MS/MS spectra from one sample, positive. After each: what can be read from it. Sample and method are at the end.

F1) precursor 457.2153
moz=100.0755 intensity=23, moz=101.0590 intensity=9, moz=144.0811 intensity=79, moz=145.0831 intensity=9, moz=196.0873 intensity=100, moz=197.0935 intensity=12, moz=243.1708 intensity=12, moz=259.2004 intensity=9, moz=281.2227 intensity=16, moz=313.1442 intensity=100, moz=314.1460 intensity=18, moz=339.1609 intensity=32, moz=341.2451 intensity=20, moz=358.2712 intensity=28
By mass alone: 144.0811 C10H10N+, 100.0755 C5H10NO+. No confident formula. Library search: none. Observed at 5.6 min.

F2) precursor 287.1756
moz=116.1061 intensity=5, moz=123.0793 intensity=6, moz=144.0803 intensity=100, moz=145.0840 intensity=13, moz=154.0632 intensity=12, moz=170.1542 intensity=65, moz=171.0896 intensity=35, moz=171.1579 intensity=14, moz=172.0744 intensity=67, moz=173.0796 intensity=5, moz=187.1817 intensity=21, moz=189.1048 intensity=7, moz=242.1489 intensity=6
C17H23N2O2+; most likely C17H22N2O2 as [M+H]+. No structure assigned. Observed at 5.7 min.

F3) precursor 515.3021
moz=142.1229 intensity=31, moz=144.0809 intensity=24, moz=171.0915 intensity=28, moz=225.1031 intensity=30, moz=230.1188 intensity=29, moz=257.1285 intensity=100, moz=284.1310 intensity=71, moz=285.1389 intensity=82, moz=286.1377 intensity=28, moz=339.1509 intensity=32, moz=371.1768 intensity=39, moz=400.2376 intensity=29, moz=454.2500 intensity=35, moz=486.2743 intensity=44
By mass alone: 171.0915 C11H11N2+, 144.0809 C10H10N+, 142.1229 C8H16NO+. No confident formula. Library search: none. Observed at 5.7 min.

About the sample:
Acquired on: maXis
Preparation in this study: Fatty acids chemically coupled to amines; crude mixtures analysed by LC-MS/MS on a Bruker maXis Q-ToF in positive mode, Kinetex polar C18 column, water/acetonitrile with 0.1% formic acid gradient.
Sample: run type: standard; method: LC-MS/MS positive mode, maXis Q-ToF; material: synthetic N-acyl amide mixture from C6:0 fatty acid
Dataset: Synthetic mixtures of acyl amides
